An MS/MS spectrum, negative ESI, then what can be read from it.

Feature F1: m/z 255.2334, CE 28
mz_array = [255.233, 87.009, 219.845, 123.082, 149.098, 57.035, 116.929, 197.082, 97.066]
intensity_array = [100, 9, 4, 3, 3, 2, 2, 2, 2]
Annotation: Best ion formula, uncertain: C16H31O2-. The spectrum may be mixed. Retention time: 224 s.

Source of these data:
Organism or sample type: Mus musculus
Acquired on: Thermo Q Exactive HF hybrid Orbitrap
Medium: standard chow diet
Material: liver
Dataset: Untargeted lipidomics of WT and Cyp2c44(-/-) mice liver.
